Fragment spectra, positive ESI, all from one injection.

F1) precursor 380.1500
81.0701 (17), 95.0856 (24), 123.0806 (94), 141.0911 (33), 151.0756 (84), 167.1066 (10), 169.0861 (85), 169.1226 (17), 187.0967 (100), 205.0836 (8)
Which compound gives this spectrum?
Ranked ion formulas (unconfirmed): C22H22NO5+ 0.80. Top candidate: [M+H]+ of C22H21NO5. Assuming C22H22NO5+: assigned ions: 187.0967 C9H15O4+, 169.0861 C9H13O3+, 167.1066 C10H15O2+, 151.0756 C9H11O2+, 141.0911 C8H13O2+, 123.0806 C8H11O+, 95.0856 C7H11+, 81.0701 C6H9+. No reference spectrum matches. It comes off at 126 s.

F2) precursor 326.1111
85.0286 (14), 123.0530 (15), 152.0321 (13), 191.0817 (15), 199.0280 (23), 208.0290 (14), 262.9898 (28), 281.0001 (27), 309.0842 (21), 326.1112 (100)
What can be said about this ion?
C15H17N3NaO4+; most likely C15H17N3O4 as [M+Na]+. No structure assigned. A better scan would help confirm this. Estimated probability 0.90. It comes off at 122 s.
Annotated peaks: 326.1112 precursor | 309.0842 C15H14N2NaO4+ (loss of NH3) | 191.0817 C10H11N2O2+ | 152.0321 C5H7NNaO3+ | 123.0530 C4H8N2NaO+ | 85.0286 C4H5O2+
Chance of each structure for C15H17N3O4 [M+Na]+: indol-3-ylacetylglutamine, NC(=O)CCC(NC(=O)Cc1c[nH]c2ccccc12)C(=O)O 32% | not listed 68%

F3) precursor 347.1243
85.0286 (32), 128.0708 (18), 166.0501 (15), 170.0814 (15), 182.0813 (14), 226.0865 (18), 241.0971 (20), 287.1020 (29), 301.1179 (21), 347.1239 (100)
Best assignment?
Ion formula probably C17H19N2O6+. A better scan would help confirm this. Estimated probability 0.76. It comes off at 126 s.
Annotated peaks: 347.1239 precursor | 301.1179 C16H17N2O4+ (loss of CH2O2) | 287.1020 C15H15N2O4+ (loss of C2H4O2) | 241.0971 C14H13N2O2+ | 226.0865 C14H12NO2+ | 182.0813 C9H12NO3+ | 170.0814 C8H12NO3+ | 166.0501 C8H8NO3+ | 128.0708 C6H10NO2+ | 85.0286 C4H5O2+

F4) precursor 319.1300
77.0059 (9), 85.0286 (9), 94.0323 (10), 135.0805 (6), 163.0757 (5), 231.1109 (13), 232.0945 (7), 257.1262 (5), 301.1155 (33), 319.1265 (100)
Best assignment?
Small ions: 85.0286 C4H5O2+. No confident formula. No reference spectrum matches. It comes off at 125 s.

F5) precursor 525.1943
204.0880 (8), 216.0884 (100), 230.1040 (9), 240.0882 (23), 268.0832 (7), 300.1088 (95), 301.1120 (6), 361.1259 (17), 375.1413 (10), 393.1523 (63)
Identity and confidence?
[M+H]+ of C21H28N6O10; best candidate, uncertain: COC(=O)NC(C(=O)OC)C(O)Cc1c(C)nc2n(C)c3c(ncn3C3OC(CO)C(O)C3O)c(=O)n12. Class: Purine nucleosides. Estimated probability 0.59. It comes off at 119 s.
Annotated peaks: 393.1523 C16H21N6O6+ | 230.1040 C11H12N5O+ | 216.0884 C10H10N5O+ | 204.0880 C9H10N5O+
Chance of each structure for C21H28N6O10 [M+H]+: COC(=O)NC(C(=O)OC)C(O)Cc1c(C)nc2n(C)c3c(ncn3C3OC(CO)C(O)C3O)c(=O)n12 59% | not listed 41%

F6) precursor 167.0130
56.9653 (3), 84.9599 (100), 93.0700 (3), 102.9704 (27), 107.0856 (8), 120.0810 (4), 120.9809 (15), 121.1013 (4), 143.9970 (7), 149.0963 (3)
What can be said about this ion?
Likely inorganic or metal-containing ion. Estimated probability 0.80. It comes off at 115 s.

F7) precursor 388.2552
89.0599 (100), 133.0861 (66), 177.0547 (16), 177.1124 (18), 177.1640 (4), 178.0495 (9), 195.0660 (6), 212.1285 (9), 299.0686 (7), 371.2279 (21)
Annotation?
[M+NH4]+ of C16H34O9, probably Octaethylene glycol, OCCOCCOCCOCCOCCOCCOCCOCCO. Class: Organooxygen compounds. Estimated probability 0.89. It comes off at 120 s.
Annotated peaks: 371.2279 C16H35O9+ (loss of NH3) | 212.1285 C11H18NO3+ | 195.0660 C10H11O4+ | 177.1640 C13H21+ | 177.1124 C8H17O4+ from *CCOCCOCCOCCO | 177.0547 C10H9O3+ | 133.0861 C6H13O3+ from *CCOCCOCCO | 89.0599 C4H9O2+ from *CCOCCO
Chance of each structure for C16H34O9 [M+NH4]+: Octaethylene glycol, OCCOCCOCCOCCOCCOCCOCCOCCO 89% | not listed 11%

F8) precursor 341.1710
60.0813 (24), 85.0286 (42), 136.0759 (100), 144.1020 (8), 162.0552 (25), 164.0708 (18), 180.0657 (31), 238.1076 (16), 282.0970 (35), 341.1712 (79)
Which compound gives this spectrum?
Ion formula probably C16H25N2O6+. Estimated probability 0.66. It comes off at 121 s.
Annotated peaks: 341.1712 precursor | 282.0970 C13H16NO6+ (loss of C3H9N) | 238.1076 C12H16NO4+ | 180.0657 C9H10NO3+ | 164.0708 C9H10NO2+ | 162.0552 C9H8NO2+ | 144.1020 C7H14NO2+ | 136.0759 C8H10NO+ | 85.0286 C4H5O2+ | 60.0813 C3H10N+

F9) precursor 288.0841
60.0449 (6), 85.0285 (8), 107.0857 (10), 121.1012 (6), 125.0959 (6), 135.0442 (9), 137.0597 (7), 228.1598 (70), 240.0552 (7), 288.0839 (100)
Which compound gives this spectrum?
Small ions: 121.1012 C9H13+, 107.0857 C8H11+, 85.0285 C4H5O2+, 60.0449 C2H6NO+. No confident formula. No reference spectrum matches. It comes off at 128 s.

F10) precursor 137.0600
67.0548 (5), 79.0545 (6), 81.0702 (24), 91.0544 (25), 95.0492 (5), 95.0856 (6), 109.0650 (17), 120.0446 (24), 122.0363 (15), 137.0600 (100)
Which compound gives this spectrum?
C8H9O2+; most likely C8H8O2 as [M+H]+. No structure assigned. Estimated probability 0.80. It comes off at 113 s.
Annotated peaks: 137.0600 precursor | 122.0363 C7H6O2+• | 109.0650 C7H9O+ (loss of CO) | 95.0492 C6H7O+ (loss of C2H2O) | 91.0544 C7H7+ (loss of CH2O2) | 81.0702 C6H9+ (loss of C2O2) | 79.0545 C6H7+ (loss of C2H2O2) | 67.0548 C5H7+ (loss of C3H2O2)
Chance of each structure for C8H8O2 [M+H]+: 4-ethylcyclohexa-3,5-diene-1,2-dione, CCC1=CC(=O)C(=O)C=C1 5% | 3-ethylcyclohexa-3,5-diene-1,2-dione, CCC1=CC=CC(=O)C1=O 5% | 2,6-Dimethylbenzoquinone, CC1=CC(=O)C=C(C)C1=O 4% | not listed 86%

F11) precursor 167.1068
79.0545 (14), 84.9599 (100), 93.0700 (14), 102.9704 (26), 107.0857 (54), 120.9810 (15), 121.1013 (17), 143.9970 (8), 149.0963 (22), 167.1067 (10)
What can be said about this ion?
C10H15O2+; most likely C10H14O2 as [M+H]+. No structure assigned. Much of the strong signal is not assigned to this ion. It comes off at 118 s.

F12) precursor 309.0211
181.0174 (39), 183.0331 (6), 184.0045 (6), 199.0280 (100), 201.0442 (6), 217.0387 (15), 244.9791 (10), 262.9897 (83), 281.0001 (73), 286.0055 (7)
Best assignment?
Likely calcium adduct ion: CaC11H13N2O4S+. Estimated probability 0.67. It comes off at 117 s.

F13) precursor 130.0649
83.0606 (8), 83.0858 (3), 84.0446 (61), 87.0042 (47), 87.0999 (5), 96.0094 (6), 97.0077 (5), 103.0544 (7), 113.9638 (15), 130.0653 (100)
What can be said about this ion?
Composition C9H8N+; not identified further. Another ion of the same compound would help confirm this. It comes off at 120 s.

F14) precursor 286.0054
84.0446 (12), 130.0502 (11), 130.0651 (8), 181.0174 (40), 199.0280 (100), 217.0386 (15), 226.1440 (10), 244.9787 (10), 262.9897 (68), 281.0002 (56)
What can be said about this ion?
Small ions: 84.0446 C4H6NO+. No confident formula. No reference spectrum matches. It comes off at 118 s.

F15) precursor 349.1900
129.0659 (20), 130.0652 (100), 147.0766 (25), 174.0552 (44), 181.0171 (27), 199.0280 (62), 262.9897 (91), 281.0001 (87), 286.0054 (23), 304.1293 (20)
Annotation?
Small ions: 147.0766 C5H11N2O3+, 130.0652 C9H8N+, 129.0659 C5H9N2O2+. Possible markers: 130.0652 (indole methylene). No confident formula. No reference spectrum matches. It comes off at 124 s.

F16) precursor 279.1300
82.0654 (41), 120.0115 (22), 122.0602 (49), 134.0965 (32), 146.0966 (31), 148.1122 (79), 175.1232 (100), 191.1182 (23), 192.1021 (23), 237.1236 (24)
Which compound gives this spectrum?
Small ions: 148.1122 C10H14N+, 134.0965 C9H12N+, 122.0602 C7H8NO+, 82.0654 C5H8N+. No confident formula. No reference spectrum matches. It comes off at 122 s.

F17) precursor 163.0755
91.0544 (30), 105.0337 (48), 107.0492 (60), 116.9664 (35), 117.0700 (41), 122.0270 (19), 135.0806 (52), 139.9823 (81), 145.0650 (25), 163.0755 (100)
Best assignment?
Composition C10H11O2+; not identified further. Estimated probability 0.93. It comes off at 115 s.
Annotated peaks: 163.0755 precursor | 145.0650 C10H9O+ (loss of H2O) | 135.0806 C9H11O+ (loss of CO) | 117.0700 C9H9+ (loss of CH2O2) | 107.0492 C7H7O+ (loss of C3H4O) | 105.0337 C7H5O+ (loss of C3H6O) | 91.0544 C7H7+ (loss of C3H4O2)

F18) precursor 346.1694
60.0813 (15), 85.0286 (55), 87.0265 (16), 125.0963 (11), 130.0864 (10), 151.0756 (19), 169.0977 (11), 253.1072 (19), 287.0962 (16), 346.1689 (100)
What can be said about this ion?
Precursor loses C3H9N to 287.0962. Small ions: 130.0864 C6H12NO2+, 125.0963 C8H13O+, 85.0286 C4H5O2+, 60.0813 C3H10N+. Possible markers: 85.0286 (the acylcarnitine marker). Ranked ion formulas (unconfirmed): C16H28NO5S+ 0.40. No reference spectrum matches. It comes off at 124 s.

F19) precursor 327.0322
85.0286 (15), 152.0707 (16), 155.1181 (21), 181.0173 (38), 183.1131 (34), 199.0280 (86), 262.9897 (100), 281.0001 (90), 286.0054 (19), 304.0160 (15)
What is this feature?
Small ions: 85.0286 C4H5O2+. No confident formula. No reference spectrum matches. It comes off at 120 s.

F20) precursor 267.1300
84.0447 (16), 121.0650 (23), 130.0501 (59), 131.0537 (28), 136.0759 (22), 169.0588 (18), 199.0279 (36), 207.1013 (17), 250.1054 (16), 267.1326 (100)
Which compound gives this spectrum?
C11H20N2NaO4+; most likely C11H20N2O4 as [M+Na]+. No structure assigned. Class: Carboxylic acids and derivatives. A better scan would help confirm this. Estimated probability 0.79. It comes off at 121 s.
Annotated peaks: 267.1326 precursor | 250.1054 C11H17NNaO4+ (loss of NH3) | 169.0588 C5H10N2NaO3+ (loss of C6H10O) | 136.0759 C8H10NO+ | 130.0501 C5H8NO3+ | 121.0650 C8H9O+ | 84.0447 C4H6NO+
Chance of each structure for C11H20N2O4 [M+Na]+: hexanoylglutamine, CCCCCC(=O)NC(CCC(N)=O)C(=O)O 8% | isocaproylglutamine, CC(C)CCC(=O)NC(CCC(N)=O)C(=O)O 4% | not listed 88%

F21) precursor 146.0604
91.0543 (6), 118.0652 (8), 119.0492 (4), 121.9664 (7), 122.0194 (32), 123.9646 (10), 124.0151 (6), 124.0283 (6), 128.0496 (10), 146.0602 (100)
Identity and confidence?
Composition C9H8NO+; not identified further. It comes off at 124 s.

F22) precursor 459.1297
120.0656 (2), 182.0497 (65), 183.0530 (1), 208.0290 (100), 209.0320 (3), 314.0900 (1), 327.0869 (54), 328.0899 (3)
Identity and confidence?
[M+H]+ of C16H22N6O8S, probably CSc1nc(NC(=O)NC(C(=O)O)C(C)O)c2ncn(C3OC(CO)C(O)C3O)c2n1. Class: Purine nucleosides. Estimated probability 0.74. It comes off at 124 s.
Annotated peaks: 327.0869 C11H15N6O4S+ from *n1cnc2c(NC(=O)NC(C(=O)O)C(C)O)nc(SC)nc21 | 208.0290 C7H6N5OS+ | 182.0497 C6H8N5S+
Chance of each structure for C16H22N6O8S [M+H]+: CSc1nc(NC(=O)NC(C(=O)O)C(C)O)c2ncn(C3OC(CO)C(O)C3O)c2n1 74% | not listed 26%

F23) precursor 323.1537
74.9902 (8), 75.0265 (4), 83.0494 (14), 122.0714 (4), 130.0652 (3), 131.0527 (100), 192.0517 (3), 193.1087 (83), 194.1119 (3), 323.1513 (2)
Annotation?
Small ions: 83.0494 C5H7O+. Ranked ion formulas (unconfirmed): C15H23N4O2S+ 0.26. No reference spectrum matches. It comes off at 119 s.

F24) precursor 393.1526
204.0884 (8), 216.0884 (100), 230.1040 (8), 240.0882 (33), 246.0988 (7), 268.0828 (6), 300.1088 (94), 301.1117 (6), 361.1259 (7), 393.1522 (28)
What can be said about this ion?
[M+H]+ of C16H20N6O6; best candidate, uncertain: COC(=O)NC(C(=O)OC)C(O)Cc1c(C)nc2n(C)c3nc[nH]c3c(=O)n12. Class: Carboxylic acids and derivatives. Estimated probability 0.67. It comes off at 119 s.
Annotated peaks: 393.1522 precursor | 361.1259 C15H17N6O5+ (loss of CH4O) | 300.1088 C14H14N5O3+ (loss of C2H7NO3) | 230.1040 C11H12N5O+ | 216.0884 C10H10N5O+ | 204.0884 C9H10N5O+
Chance of each structure for C16H20N6O6 [M+H]+: COC(=O)NC(C(=O)OC)C(O)Cc1c(C)nc2n(C)c3nc[nH]c3c(=O)n12 67% | COC(=O)NC(CC(O)c1c(C)nc2n(C)c3nc[nH]c3c(=O)n12)C(=O)OC (in silico) 3% | not listed 30%

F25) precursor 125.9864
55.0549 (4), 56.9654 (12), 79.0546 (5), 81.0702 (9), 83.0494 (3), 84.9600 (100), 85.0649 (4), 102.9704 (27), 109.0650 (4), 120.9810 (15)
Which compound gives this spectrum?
Likely calcium adduct ion: CaC3H4NO2+. Estimated probability 0.65. It comes off at 122 s.

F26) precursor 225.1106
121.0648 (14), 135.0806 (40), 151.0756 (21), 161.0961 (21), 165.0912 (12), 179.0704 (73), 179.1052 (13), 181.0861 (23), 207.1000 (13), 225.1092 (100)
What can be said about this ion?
C10H18NaO4+; most likely C10H18O4 as [M+Na]+. No structure assigned. Another ion of the same compound would help confirm this. Estimated probability 0.74. It comes off at 118 s.
Annotated peaks: 225.1092 precursor | 207.1000 C10H16NaO3+ (loss of H2O) | 179.1052 C9H16NaO2+ (loss of CH2O2) | 165.0912 C10H13O2+ (loss of H5NaO2) | 151.0756 C9H11O2+ (loss of CH7NaO2) | 135.0806 C9H11O+ (loss of CH7NaO3) | 121.0648 C8H9O+

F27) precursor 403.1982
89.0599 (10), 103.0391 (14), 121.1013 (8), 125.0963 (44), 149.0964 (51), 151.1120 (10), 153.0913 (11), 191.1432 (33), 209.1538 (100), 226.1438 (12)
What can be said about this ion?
C19H31O9+; most likely C19H30O9 as [M+H]+. No structure assigned. Estimated probability 0.85. It comes off at 124 s.
Annotated peaks: 209.1538 C13H21O2+ | 191.1432 C13H19O+ | 153.0913 C9H13O2+ | 151.1120 C10H15O+ | 149.0964 C10H13O+ | 125.0963 C8H13O+ | 121.1013 C9H13+ | 103.0391 C4H7O3+ | 89.0599 C4H9O2+

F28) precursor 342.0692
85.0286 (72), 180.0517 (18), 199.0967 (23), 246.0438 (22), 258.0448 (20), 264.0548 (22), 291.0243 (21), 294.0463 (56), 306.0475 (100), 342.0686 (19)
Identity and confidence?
Precursor loses 2 H2O to 306.0475. Small ions: 85.0286 C4H5O2+. Ranked ion formulas (unconfirmed): C11H20NO7S2+ 0.13. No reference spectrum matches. It comes off at 117 s.

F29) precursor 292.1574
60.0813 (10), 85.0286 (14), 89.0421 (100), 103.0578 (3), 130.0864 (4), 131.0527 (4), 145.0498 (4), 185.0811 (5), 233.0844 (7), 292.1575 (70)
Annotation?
Ion formula probably C13H26NO4S+. A better scan would help confirm this. Estimated probability 0.77. It comes off at 122 s.
Annotated peaks: 292.1575 precursor | 233.0844 C10H17O4S+ (loss of C3H9N) | 185.0811 C9H13O4+ | 89.0421 C4H9S+ | 85.0286 C4H5O2+ | 60.0813 C3H10N+

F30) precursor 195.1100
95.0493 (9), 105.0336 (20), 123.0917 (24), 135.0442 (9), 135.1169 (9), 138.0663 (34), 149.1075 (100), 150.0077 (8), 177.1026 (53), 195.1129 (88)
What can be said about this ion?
C10H15N2O2+; most likely C10H14N2O2 as [M+H]+. No structure assigned. Estimated probability 0.85. It comes off at 123 s.
Annotated peaks: 195.1129 precursor | 177.1026 C10H13N2O+ (loss of H2O) | 149.1075 C9H13N2+ (loss of CH2O2) | 135.0442 C8H7O2+ (loss of C2H8N2) | 123.0917 C7H11N2+ (loss of C3H4O2) | 105.0336 C7H5O+ (loss of C3H10N2O) | 95.0493 C6H7O+

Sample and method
Source: Homo sapiens
MS platform: Q Exactive
Method: C18 positive ESI, Q Exactive
Clinical group: healthy
Extract: methanol
Material: urine
Title: Amerindians UrbanizationGradient
Repository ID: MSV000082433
